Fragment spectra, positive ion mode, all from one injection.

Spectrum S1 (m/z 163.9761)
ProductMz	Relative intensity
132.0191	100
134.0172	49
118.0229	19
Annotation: Likely inorganic or metal-containing ion. This scan alone may not settle the call. It comes off at 17.4 min.

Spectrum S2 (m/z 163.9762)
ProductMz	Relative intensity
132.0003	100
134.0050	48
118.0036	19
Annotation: Likely inorganic or metal-containing ion. This scan alone may not settle the call. It comes off at 17.4 min.

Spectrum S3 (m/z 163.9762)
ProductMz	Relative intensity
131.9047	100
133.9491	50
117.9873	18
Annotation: Likely inorganic or metal-containing ion. This scan alone may not settle the call. It comes off at 17.4 min.

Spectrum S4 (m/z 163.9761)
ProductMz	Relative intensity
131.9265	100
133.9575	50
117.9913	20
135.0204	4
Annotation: Likely inorganic or metal-containing ion. This scan alone may not settle the call. It comes off at 17.5 min.

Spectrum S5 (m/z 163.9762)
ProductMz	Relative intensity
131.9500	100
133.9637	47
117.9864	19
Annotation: Likely inorganic or metal-containing ion. This scan alone may not settle the call. It comes off at 17.5 min.

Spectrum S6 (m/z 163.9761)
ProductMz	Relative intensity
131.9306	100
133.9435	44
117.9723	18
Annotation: Likely inorganic or metal-containing ion. It comes off at 17.5 min.

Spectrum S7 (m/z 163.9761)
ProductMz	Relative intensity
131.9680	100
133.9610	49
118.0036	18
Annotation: Likely inorganic or metal-containing ion. This scan alone may not settle the call. It comes off at 17.5 min.

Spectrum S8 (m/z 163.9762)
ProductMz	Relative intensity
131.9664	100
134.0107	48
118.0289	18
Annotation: Likely inorganic or metal-containing ion. This scan alone may not settle the call. It comes off at 17.5 min.

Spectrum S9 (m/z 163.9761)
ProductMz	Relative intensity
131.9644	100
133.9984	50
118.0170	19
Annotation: Likely inorganic or metal-containing ion. This scan alone may not settle the call. It comes off at 17.6 min.

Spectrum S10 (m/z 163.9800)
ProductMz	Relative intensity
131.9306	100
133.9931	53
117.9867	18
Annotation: Likely inorganic or metal-containing ion. This scan alone may not settle the call. It comes off at 17.6 min.

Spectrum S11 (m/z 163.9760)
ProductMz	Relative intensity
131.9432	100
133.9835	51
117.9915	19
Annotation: Likely inorganic or metal-containing ion. This scan alone may not settle the call. It comes off at 17.6 min.

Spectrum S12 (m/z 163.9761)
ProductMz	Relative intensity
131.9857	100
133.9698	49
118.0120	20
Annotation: Likely nickel adduct ion: NiC7H6O+. This scan alone may not settle the call. It comes off at 17.6 min.

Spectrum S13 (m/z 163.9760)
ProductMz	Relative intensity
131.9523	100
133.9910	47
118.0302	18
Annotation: Likely inorganic or metal-containing ion. This scan alone may not settle the call. It comes off at 17.6 min.

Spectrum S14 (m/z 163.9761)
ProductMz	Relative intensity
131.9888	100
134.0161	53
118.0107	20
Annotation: Likely inorganic or metal-containing ion. This scan alone may not settle the call. It comes off at 17.6 min.

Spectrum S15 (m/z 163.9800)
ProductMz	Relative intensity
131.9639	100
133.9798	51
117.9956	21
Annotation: Likely inorganic or metal-containing ion. This scan alone may not settle the call. It comes off at 17.7 min.

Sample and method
Organism: Homo sapiens
MS platform: LTQ Orbitrap Velos (Thermo Scientific)
Study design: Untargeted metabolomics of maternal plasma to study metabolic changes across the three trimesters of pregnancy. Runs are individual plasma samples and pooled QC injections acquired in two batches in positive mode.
Material: maternal plasma
Data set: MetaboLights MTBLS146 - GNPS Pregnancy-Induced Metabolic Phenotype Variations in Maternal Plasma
